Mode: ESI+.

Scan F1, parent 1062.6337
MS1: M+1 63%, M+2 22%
S (40-100%): 1062.633 [precursor]. W (0-10%): 900.580 [C46H87KNO13+] / 423.082 / 261.027 [C12H7NO6+•].
Result: [M+K]+ of C52H97NO18; a weak lead is iGb3Cer d18:1/16:0, CCCCCCCCCCCCCC=CC(O)C(COC1OC(CO)C(OC2OC(CO)C(O)C(OC3OC(CO)C(O)C(O)C3O)C2O)C(O)C1O)NC(=O)CCCCCCCCCCCCCCC or something close to it. This ion alone may not settle the call. tR 6.4 min. Collision energy 21.

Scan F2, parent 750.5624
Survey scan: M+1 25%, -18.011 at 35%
S (40-100%): 184.073 [C5H15NO4P+] / 750.564 [precursor] / 88.112 [C5H14N+]. M (10-40%): 314.278 / 313.274 [C19H37O3+] / 339.290 [C21H39O3+] / 340.293. W (0-10%): 496.341 / 413.266 / 81.064.
Result: C40H81NO9P+; most likely C40H80NO9P as [M+H]+. No structure assigned. Likely class: Glycerophospholipids. This scan alone may not settle the call. tR 6.4 min. Collision energy 21.

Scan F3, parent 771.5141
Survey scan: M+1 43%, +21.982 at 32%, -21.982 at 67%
S (40-100%): 771.514 [precursor]. M (10-40%): 433.232 [C19H39NaO7P+] / 459.248 [C21H41NaO7P+] / 313.273 [C19H37O3+] / 339.289 [C21H39O3+] / 120.966. W (0-10%): 361.272 [C21H38NaO3+] / 184.073 / 434.234 / 195.003.
Result: Ion formula probably C40H77NaO10P+. tR 6.4 min. Collision energy 21.

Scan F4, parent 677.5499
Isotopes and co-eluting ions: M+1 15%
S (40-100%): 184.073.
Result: A weak lead: SM 32:1;O2, C37H75N2O6P, [M+H]+. What was isolated is the M+2 isotope of that ion. tR 6.4 min. Collision energy 21.

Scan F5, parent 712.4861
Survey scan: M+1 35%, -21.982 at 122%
S (40-100%): 88.112 [C5H14N+] / 712.487 [precursor]. W (0-10%): 184.073 / 529.419 / 191.949 / 135.130 / 137.014 / 394.443 / 145.015 / 95.093.
Result: A weak lead: PC 29:1, C37H72NO8P, [M+Na]+. This ion alone may not settle the call. tR 6.4 min. Collision energy 21.

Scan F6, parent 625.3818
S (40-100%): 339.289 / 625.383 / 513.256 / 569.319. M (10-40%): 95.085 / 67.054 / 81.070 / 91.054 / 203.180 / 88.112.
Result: Formula candidates: C29H58N2O10P+ (100% of fragment height). Mass differences fit C4H8 to 569.319. The spectrum may be mixed. tR 6.4 min. Collision energy 21.

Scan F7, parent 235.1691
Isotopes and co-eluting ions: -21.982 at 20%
S (40-100%): 235.169 [precursor]. W (0-10%): 179.107 [C11H15O2+ loss of C4H8] / 217.194 / 80.107.
Result: C15H23O2+; most likely C15H22O2 as [M+H]+. No structure assigned. tR 6.4 min. Collision energy 21.

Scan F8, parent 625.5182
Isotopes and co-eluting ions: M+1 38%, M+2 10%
S (40-100%): 625.519 [precursor]. M (10-40%): 339.289 [C21H39O3+]. W (0-10%): 513.256 / 95.085 [C7H11+] / 569.318 / 81.070 [C6H9+] / 67.054 [C5H7+] / 203.179 [C15H23+] / 121.101 [C9H13+] / 83.086 [C6H11+].
Result: C41H69O4+; most likely C41H70O5 as [M+H-H2O]+. No structure assigned. tR 6.4 min. Collision energy 21.

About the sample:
Sample origin: Homo sapiens; human cytomegalovirus
Instrument: Thermo Orbitrap Exploris 240
Material: cultured primary fibroblast cells
Time: 72 hours post infection
Treatment: HCMV infection with vehicle (water)
Strain: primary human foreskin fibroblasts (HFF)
Method: positive mode, reversed phase C18
Run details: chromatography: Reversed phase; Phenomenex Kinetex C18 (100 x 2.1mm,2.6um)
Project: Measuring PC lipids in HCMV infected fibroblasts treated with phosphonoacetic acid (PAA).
